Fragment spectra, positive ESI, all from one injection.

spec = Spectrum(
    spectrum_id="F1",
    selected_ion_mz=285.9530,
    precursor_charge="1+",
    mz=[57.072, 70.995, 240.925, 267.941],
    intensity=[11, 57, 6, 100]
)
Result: Reads as inorganic or metal-containing ion. Eluted at 22.6 min.

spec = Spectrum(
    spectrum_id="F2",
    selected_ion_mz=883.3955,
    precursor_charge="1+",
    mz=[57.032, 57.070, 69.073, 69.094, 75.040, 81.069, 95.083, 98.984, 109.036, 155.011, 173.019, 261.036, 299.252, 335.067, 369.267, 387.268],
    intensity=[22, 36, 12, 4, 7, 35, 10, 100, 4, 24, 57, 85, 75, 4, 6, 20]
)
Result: Low-mass fragments fit 57.070 C4H9+, 57.032 C3H5O+. No formula scored well. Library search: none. Eluted at 23.1 min.

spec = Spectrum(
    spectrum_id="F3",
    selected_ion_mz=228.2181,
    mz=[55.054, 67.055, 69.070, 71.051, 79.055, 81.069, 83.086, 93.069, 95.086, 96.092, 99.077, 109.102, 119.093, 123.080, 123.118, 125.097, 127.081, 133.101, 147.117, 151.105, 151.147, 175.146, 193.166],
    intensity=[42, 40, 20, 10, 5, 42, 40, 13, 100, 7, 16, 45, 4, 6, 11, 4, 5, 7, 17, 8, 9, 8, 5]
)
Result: No formula scored well. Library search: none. Eluted at 22.6 min.

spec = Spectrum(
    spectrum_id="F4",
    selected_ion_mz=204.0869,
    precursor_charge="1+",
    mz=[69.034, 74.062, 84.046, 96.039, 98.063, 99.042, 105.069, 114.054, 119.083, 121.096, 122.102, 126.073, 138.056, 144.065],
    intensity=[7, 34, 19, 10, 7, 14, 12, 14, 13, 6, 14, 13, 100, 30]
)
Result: Ion C8H14NO5+, likely [M+H]+ of C8H13NO5; structure open. Eluted at 23.3 min.
Assigned peaks: 144.065 = C6H10NO3+ (loss of C2H4O2) | 138.056 = C7H8NO2+ (loss of CH6O3) | 114.054 = C5H8NO2+ (loss of C3H6O3) | 99.042 = C5H7O2+ | 84.046 = C4H6NO+ | 69.034 = C4H5O+
Candidates for C8H15NO6 [M+H-H2O]+, with the chance of each: 0.17 CC(=O)NC1C(O)C(O)OC(CO)C1O | 0.09 N-acetylglucosamine, CC(=O)NC1C(O)OC(CO)C(O)C1O | 0.04 CC(=O)NC1C(CO)OC(O)C(O)C1O (in silico) | 0.70 something else

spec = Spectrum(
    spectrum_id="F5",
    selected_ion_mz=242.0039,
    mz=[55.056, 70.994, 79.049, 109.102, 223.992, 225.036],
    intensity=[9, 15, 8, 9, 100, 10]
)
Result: Ion C10H9ClNO2S+, likely [M+H]+ of C10H8ClNO2S; structure open. Eluted at 23.0 min.
Assigned peaks: 223.992 = C10H7ClNOS+ (loss of H2O) | 70.994 = C3H3S+ | 55.056 = C4H7+

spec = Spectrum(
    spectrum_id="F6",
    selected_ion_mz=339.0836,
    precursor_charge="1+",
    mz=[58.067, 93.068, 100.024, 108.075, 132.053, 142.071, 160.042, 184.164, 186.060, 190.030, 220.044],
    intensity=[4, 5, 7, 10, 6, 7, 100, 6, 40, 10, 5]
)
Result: Ion C15H19N2O3S2+, likely [M+H]+ of C15H18N2O3S2; structure open. Eluted at 22.5 min.
Assigned peaks: 190.030 = C10H8NOS+ | 160.042 = C6H10NO2S+ | 93.068 = C7H9+
Candidates for C15H18N2O3S2 [M+H]+, with the chance of each: 0.30 Pyochelin Methyl Ester, COC(=O)C1CSC(C2CSC(c3ccccc3O)=N2)N1C | 0.22 Thiazostatin B, CN1C(C2CSC(c3ccccc3O)=N2)SCC1(C)C(=O)O | 0.48 something else

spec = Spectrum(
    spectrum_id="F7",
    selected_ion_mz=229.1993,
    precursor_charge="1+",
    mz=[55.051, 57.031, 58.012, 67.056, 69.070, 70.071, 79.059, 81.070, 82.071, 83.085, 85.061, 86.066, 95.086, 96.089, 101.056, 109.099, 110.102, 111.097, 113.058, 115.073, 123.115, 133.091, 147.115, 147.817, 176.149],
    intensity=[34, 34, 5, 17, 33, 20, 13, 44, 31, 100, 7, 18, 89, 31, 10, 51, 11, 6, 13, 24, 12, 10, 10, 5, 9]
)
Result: The ion is C13H26NO2+. What was isolated is the M+1 isotope of that ion. Eluted at 22.6 min.

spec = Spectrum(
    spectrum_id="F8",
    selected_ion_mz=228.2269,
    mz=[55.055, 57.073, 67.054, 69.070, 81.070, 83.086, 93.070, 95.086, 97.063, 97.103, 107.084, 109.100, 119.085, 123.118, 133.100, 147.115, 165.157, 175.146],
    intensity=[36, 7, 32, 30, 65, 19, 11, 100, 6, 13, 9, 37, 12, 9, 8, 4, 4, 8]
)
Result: No formula scored well. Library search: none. Eluted at 22.5 min.

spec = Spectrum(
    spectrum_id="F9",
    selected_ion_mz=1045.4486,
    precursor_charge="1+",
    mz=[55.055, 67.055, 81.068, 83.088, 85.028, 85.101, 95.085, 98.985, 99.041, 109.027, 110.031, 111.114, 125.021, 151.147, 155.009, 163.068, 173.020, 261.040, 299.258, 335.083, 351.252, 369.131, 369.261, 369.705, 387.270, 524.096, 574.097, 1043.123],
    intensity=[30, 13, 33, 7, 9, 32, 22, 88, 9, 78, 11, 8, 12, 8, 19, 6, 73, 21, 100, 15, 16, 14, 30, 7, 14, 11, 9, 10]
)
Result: Low-mass fragments fit 85.101 C6H13+, 67.055 C5H7+, 55.055 C4H7+. No formula scored well. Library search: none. Eluted at 22.9 min.

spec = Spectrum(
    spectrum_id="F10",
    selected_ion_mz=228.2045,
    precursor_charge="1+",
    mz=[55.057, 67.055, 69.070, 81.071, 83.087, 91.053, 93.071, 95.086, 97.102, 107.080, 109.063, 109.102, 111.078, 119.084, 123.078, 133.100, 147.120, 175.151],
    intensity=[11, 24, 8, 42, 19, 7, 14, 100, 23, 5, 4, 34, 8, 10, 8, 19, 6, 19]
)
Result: No formula scored well. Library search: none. Eluted at 22.6 min.

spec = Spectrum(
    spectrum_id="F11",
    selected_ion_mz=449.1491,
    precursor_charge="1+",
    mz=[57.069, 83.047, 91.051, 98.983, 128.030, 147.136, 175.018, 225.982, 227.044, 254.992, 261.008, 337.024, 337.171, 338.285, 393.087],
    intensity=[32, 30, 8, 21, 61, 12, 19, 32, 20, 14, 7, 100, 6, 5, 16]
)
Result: Tentative composition C19H31O8P2+. This scan alone may not settle the call. Eluted at 22.7 min.
Assigned peaks: 393.087 = C15H23O8P2+ (loss of C4H8) | 337.024 = C11H15O8P2+ | 261.008 = C9H11O5P2+ | 227.044 = C10H12O4P+ | 147.136 = C8H19O2+ | 98.983 = H4O4P+ | 83.047 = C5H7O+ | 57.069 = C4H9+
Candidates for C19H30O8P2 [M+H]+, with the chance of each: 0.32 CC(C)(C)c1ccc(OP2(=O)OCC3(COP(=O)(O)OC3)CO2)c(C(C)(C)C)c1 | 0.68 something else

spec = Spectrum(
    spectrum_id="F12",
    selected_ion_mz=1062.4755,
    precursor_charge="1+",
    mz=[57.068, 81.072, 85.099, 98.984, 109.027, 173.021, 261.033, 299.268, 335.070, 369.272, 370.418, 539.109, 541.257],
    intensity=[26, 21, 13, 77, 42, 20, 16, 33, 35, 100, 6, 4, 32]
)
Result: Low-mass fragments fit 85.099 C6H13+, 57.068 C4H9+. No formula scored well. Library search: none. Eluted at 23.1 min.

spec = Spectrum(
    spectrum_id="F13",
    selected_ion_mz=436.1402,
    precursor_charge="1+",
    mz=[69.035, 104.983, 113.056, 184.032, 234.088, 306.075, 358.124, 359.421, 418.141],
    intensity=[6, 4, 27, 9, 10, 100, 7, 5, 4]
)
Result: Tentative composition C24H22NO7+. Eluted at 23.3 min.
Assigned peaks: 306.075 = C18H12NO4+ | 104.983 = C2HO5+
Candidates for C24H21NO7 [M+H]+, with the chance of each: 0.35 digitoxosyl-phenanthroviridin, Cc1cc(O)c2c3c(ncc2c1)C(=O)c1c(OC2CC(O)C(O)C(C)O2)cccc1C3=O | 0.65 something else

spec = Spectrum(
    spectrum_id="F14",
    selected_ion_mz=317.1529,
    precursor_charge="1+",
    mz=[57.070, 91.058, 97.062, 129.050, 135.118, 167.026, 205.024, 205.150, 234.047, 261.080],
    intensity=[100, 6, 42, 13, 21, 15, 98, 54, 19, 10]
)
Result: Low-mass fragments fit 135.118 C10H15+, 57.070 C4H9+. No formula scored well. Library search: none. Eluted at 23.3 min.

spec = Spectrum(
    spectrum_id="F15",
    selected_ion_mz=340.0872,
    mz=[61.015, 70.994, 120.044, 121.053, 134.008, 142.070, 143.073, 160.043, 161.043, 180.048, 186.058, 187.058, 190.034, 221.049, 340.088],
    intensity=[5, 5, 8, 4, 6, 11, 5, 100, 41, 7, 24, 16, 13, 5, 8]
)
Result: Tentatively Pyochelin Methyl Ester, COC(=O)C1CSC(C2CSC(c3ccccc3O)=N2)N1C or a related isomer (C15H18N2O3S2, [M+H]+). What was isolated is the M+1 isotope of that ion. Eluted at 23.4 min.

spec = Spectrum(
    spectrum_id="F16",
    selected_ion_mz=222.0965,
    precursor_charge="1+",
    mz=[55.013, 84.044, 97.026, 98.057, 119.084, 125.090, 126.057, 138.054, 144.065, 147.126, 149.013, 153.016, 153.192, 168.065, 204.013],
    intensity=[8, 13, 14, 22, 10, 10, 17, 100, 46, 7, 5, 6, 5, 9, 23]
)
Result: Tentatively N-acetylglucosamine, CC(=O)NC1C(O)OC(CO)C(O)C1O or a related isomer (C8H15NO6, [M+H]+). This scan alone may not settle the call. Eluted at 22.8 min.
Assigned peaks: 168.065 = C8H10NO3+ (loss of 3 H2O) | 144.065 = C6H10NO3+ (loss of C2H6O3) | 138.054 = C7H8NO2+ (loss of CH8O4) | 84.044 = C4H6NO+
Candidates for C8H15NO6 [M+H]+, with the chance of each: 0.31 N-acetylglucosamine, CC(=O)NC1C(O)OC(CO)C(O)C1O | 0.04 N-Acetyl-D-Mannosamine, CC(=O)NC(C=O)C(O)C(O)C(O)CO | 0.65 something else

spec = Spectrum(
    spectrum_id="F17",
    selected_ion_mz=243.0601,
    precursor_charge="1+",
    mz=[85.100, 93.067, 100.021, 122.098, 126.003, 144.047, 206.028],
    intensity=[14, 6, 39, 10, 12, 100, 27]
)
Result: Low-mass fragments fit 85.100 C6H13+. No formula scored well. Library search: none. Eluted at 23.0 min.

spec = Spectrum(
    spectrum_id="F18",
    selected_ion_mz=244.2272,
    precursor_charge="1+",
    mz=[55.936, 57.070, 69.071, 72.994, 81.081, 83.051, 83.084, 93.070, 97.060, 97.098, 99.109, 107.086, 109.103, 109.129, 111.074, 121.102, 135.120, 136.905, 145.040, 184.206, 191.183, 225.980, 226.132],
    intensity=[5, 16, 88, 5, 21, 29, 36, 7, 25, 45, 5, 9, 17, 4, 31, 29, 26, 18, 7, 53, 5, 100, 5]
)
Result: The ion is C14H30NO2+. Much of the strong signal is not assigned to this ion. Eluted at 22.9 min.

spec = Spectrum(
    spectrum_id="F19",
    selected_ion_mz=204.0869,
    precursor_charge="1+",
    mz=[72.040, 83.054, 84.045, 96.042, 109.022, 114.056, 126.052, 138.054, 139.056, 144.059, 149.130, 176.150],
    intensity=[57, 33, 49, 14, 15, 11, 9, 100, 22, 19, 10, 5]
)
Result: Ion C8H14NO5+, likely [M+H]+ of C8H13NO5; structure open. Eluted at 22.9 min.

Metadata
Organism or sample type: Streptomyces sp.
Instrument: 6530A Q-TOF LC/MS
Latitude and longitude as deposited: 18.06 N, 89.48 W
Study: Mexican Actinobacterial Isolates
